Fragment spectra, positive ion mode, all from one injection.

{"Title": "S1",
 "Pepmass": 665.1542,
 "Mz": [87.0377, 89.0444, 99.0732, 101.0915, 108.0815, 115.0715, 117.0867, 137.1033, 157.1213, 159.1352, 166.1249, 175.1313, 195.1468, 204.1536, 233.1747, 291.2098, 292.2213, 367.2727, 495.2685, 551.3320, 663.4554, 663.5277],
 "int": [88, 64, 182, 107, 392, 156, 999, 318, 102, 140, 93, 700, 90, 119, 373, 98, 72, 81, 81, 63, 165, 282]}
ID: By mass alone: 108.0815 C7H10N+. Formula: undetermined. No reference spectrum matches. Eluted at 375 s.

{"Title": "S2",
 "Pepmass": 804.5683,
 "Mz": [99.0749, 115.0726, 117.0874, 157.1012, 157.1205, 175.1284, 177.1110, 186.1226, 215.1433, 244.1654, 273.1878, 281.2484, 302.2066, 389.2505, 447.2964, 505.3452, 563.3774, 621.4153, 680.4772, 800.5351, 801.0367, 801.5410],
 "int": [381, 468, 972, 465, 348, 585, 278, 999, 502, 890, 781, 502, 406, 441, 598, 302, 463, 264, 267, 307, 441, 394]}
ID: Tentative composition C45H79N3O7P+. This ion alone may not settle the call. Confidence 0.53. Eluted at 381 s.
Peak formulas, by exact mass: m/z 302.2066 C14H28N3O4+ | m/z 281.2484 C18H33O2+ | m/z 244.1654 C11H22N3O3+ | m/z 215.1433 C15H19O+ | m/z 186.1226 C8H16N3O2+ | m/z 157.1012 C12H13+

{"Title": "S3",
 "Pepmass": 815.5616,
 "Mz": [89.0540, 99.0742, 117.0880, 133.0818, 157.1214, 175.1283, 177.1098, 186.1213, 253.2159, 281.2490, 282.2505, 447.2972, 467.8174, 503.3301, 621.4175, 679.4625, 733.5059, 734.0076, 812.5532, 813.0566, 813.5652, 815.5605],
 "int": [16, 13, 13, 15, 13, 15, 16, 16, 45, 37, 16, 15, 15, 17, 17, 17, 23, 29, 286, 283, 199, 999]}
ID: Tentative composition C46H81NaO8P+. This ion alone may not settle the call. Eluted at 382 s.

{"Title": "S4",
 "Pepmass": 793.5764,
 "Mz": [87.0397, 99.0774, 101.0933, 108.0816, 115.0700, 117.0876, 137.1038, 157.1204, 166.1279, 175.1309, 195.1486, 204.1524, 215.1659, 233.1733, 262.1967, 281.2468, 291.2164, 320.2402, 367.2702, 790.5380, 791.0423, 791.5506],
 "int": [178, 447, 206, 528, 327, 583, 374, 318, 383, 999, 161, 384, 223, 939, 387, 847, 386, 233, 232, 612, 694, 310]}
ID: Tentative composition C46H82O8P+. This ion alone may not settle the call. Eluted at 382 s.

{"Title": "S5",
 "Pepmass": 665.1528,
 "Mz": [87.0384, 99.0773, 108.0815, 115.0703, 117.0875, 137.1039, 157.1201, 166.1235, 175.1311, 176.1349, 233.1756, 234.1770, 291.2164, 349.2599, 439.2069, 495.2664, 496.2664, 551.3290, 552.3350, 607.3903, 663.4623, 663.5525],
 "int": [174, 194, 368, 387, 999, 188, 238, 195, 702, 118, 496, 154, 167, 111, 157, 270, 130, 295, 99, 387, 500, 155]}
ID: By mass alone: 166.1235 C10H16NO+, 108.0815 C7H10N+. Formula: undetermined. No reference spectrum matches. Eluted at 378 s.

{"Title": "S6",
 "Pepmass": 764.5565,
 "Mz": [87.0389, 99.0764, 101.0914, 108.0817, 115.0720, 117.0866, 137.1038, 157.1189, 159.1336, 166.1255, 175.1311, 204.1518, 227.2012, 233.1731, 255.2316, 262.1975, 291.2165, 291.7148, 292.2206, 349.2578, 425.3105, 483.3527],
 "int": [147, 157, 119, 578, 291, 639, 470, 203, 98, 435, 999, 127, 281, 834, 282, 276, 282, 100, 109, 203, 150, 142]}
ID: A weak lead: HexCer 36:2;O3, C42H79NO9, [M+Na]+. This ion alone may not settle the call. Confidence 0.51. Eluted at 372 s.
Peak formulas, by exact mass: m/z 483.3527 C24H51O9+ | m/z 425.3105 C21H45O8+ | m/z 349.2578 C18H37O6+ | m/z 291.2165 C15H31O5+ | m/z 262.1975 C13H28NO4+ | m/z 255.2316 C16H31O2+ | m/z 233.1731 C12H25O4+ | m/z 227.2012 C14H27O2+ | m/z 175.1311 C9H19O3+ | m/z 108.0817 C7H10N+

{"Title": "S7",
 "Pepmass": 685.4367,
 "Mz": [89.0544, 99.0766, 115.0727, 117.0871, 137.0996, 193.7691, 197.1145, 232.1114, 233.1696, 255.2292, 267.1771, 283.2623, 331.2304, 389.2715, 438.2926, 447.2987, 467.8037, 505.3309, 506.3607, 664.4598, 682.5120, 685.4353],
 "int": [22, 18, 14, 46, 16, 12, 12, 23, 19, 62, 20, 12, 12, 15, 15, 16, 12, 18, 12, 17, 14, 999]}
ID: The ion is C42H63NaO4P+. This ion alone may not settle the call. Eluted at 384 s.

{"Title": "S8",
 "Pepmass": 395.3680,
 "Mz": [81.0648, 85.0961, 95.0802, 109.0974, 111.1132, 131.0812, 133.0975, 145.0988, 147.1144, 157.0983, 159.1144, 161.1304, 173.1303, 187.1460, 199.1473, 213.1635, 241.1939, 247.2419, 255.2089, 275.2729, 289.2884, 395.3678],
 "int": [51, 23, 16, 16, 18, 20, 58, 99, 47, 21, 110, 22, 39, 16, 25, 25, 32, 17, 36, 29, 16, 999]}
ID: Tentative composition C29H47+. Class: Steroids and steroid derivatives. Confidence 0.88. Eluted at 361 s.
Structure candidates, most likely first: Ikshusterol, CCC(CCC(C)C1CCC2C3C(O)C=C4CC(O)CCC4(C)C3CCC12C)C(C)C as [M+H-2H2O]+, p=0.19 | Stigmast-4-ene-3,6-diol, CCC(CCC(C)C1CCC2C3CC(O)C4=CC(O)CCC4(C)C3CCC12C)C(C)C as [M+H-2H2O]+, p=0.04 | CCC(CCC(C)C1CCC2C3C=CC4=CC=CCC4(C)C3CCC12C)C(C)C as [M+H]+, p=0.04 | none of these, p=0.73
Peak formulas, by exact mass: m/z 395.3678 C29H47+ (precursor) | m/z 289.2884 C21H37+ | m/z 275.2729 C20H35+ | m/z 255.2089 C19H27+ | m/z 247.2419 C18H31+ | m/z 241.1939 C18H25+ | m/z 213.1635 C16H21+ | m/z 199.1473 C15H19+ | m/z 187.1460 C14H19+ | m/z 173.1303 C13H17+ | m/z 161.1304 C12H17+ | m/z 159.1144 C12H15+ | m/z 145.0988 C11H13+

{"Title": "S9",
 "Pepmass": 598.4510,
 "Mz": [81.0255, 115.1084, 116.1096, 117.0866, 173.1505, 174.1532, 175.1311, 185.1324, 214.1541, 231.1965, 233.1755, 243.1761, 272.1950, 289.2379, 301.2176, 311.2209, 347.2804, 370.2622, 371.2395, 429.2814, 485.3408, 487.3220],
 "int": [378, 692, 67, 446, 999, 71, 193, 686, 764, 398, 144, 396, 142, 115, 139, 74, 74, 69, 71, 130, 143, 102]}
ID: Tentative composition C30H64NO10+. Eluted at 377 s.

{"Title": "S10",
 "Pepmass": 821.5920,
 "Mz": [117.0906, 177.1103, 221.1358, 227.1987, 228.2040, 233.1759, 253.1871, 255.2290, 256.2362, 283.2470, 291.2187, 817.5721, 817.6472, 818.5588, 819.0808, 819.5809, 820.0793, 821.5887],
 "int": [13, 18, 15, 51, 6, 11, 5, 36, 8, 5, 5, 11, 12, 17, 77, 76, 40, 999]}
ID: Tentative composition C42H86NaO13+. This ion alone may not settle the call. Eluted at 360 s.

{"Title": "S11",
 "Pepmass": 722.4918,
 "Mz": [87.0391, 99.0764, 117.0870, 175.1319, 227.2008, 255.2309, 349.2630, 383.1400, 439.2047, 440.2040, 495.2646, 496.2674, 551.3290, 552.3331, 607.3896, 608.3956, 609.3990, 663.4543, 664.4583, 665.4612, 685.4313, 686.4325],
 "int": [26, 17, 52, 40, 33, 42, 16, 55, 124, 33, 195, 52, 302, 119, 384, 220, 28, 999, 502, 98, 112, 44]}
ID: Ranked ion formulas (unconfirmed): C37H73NO10P+, score 0.12. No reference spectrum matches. Eluted at 382 s.

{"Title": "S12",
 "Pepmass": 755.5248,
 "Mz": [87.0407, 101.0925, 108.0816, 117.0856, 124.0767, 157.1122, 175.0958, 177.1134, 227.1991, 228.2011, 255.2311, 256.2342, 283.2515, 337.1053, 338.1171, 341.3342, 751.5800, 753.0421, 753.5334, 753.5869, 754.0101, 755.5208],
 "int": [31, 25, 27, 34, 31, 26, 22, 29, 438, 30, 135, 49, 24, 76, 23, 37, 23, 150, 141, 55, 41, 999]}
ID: By mass alone: 124.0767 C7H10NO+, 108.0816 C7H10N+. Formula: undetermined. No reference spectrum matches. Eluted at 376 s.

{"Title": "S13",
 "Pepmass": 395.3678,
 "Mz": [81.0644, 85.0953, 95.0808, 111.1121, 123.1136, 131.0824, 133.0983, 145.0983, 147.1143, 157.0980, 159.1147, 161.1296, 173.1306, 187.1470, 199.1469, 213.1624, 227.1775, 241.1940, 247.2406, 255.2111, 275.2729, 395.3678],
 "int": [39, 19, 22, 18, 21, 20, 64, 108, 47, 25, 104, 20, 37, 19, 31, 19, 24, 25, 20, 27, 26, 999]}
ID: Tentative composition C29H47+. This scan alone may not settle the call. Eluted at 360 s.

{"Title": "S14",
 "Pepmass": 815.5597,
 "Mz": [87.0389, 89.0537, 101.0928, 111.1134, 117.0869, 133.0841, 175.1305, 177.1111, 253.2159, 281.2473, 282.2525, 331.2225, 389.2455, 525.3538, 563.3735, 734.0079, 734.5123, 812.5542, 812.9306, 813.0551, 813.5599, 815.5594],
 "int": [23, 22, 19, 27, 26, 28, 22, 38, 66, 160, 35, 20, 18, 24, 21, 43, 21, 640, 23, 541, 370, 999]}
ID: Tentative composition C46H81NaO8P+. This ion alone may not settle the call. Eluted at 380 s.

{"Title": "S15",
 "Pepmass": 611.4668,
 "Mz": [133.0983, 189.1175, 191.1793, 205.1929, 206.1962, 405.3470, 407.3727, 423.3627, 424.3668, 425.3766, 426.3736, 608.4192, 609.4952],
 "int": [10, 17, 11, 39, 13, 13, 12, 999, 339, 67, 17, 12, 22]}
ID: Ion C39H63O5+, likely [M+H]+ of C39H62O5; structure open. Class: Prenol lipids. Confidence 0.89. Eluted at 372 s.
Peak formulas, by exact mass: m/z 425.3766 C30H49O+ | m/z 423.3627 C30H47O+

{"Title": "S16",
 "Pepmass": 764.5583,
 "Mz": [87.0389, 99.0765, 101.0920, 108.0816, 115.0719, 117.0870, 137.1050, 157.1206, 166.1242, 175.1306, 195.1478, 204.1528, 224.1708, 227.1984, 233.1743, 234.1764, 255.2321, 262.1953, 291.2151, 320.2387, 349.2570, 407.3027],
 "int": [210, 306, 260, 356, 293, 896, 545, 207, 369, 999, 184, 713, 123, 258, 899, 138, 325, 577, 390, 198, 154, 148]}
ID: Tentative composition C42H79NNaO9+. This ion alone may not settle the call. Eluted at 373 s.

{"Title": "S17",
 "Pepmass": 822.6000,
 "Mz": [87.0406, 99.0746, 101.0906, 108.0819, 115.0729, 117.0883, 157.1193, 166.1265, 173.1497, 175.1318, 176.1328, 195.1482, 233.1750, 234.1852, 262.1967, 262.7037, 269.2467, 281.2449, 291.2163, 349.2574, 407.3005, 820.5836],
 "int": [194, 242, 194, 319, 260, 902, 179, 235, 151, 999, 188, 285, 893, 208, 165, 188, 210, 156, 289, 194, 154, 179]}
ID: By mass alone: 108.0819 C7H10N+. Formula: undetermined. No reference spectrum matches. Eluted at 389 s.

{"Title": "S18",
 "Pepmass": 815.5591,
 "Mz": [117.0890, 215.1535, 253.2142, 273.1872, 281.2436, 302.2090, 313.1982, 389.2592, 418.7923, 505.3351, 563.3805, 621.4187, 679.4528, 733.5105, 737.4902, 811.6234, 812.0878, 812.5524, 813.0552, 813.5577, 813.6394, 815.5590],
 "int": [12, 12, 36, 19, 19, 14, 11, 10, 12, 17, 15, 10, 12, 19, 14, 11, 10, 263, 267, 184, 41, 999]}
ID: Tentative composition C46H81NaO8P+. This ion alone may not settle the call. Eluted at 383 s.

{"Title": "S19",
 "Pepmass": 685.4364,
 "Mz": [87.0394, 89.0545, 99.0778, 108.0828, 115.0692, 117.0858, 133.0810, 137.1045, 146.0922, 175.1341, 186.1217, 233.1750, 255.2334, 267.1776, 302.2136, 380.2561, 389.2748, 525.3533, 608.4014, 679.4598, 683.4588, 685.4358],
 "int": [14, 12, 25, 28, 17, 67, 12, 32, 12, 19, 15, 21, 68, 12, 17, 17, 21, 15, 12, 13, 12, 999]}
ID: The ion is C42H63NaO4P+. This ion alone may not settle the call. Eluted at 384 s.

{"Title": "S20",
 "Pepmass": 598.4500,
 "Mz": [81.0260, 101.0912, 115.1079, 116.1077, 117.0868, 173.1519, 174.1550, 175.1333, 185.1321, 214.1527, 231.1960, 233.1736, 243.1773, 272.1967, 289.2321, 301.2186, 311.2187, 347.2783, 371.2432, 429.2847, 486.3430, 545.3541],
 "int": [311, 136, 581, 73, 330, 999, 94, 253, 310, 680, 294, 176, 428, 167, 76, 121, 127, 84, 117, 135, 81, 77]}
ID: Tentative composition C30H64NO10+. This scan alone may not settle the call. Some main peaks are unassigned, so the spectrum may be mixed. Eluted at 375 s.

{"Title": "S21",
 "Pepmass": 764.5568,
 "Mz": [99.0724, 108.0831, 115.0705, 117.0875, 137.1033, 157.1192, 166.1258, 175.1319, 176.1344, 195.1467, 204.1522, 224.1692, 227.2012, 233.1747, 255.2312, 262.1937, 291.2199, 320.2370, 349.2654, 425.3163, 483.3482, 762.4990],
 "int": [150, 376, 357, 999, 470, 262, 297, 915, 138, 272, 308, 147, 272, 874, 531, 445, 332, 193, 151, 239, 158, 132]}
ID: Tentative composition C42H79NNaO9+. This ion alone may not settle the call. Eluted at 371 s.

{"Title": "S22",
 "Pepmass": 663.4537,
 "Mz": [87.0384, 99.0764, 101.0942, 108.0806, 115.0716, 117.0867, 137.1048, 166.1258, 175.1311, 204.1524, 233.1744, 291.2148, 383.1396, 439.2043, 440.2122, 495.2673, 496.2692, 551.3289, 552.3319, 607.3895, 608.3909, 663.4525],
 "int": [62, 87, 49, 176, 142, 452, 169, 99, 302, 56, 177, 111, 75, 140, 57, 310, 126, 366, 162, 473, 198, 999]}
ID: [M+H]+ of C42H63O4P; best candidate, uncertain: Tris(2,4-di-tert-butylphenyl)phosphate, CC(C)(C)c1ccc(OP(=O)(Oc2ccc(C(C)(C)C)cc2C(C)(C)C)Oc2ccc(C(C)(C)C)cc2C(C)(C)C)c(C(C)(C)C)c1. Class: Organic phosphoric acids and derivatives. Confidence 0.52. Eluted at 380 s.
Structure candidates for C42H63O4P [M+H]+, most likely first: Tris(2,4-di-tert-butylphenyl)phosphate, CC(C)(C)c1ccc(OP(=O)(Oc2ccc(C(C)(C)C)cc2C(C)(C)C)Oc2ccc(C(C)(C)C)cc2C(C)(C)C)c(C(C)(C)C)c1, p=0.52 | tris(2,6-ditert-butylphenyl) phosphate, CC(C)(C)c1cccc(C(C)(C)C)c1OP(=O)(Oc1c(C(C)(C)C)cccc1C(C)(C)C)Oc1c(C(C)(C)C)cccc1C(C)(C)C, p=0.06 | none of these, p=0.42
Peak formulas, by exact mass: m/z 663.4525 C42H64O4P+ (precursor) | m/z 607.3895 C38H56O4P+ loss of C4H8 | m/z 551.3289 C34H48O4P+ | m/z 495.2673 C30H40O4P+ | m/z 439.2043 C26H32O4P+ | m/z 383.1396 C22H24O4P+ | m/z 101.0942 C6H13O+

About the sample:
Organism or sample type: Homo sapiens
Instrument: maXis
Clinical group: healthy
Material: skin
Title: DrugMetabolism
Tags: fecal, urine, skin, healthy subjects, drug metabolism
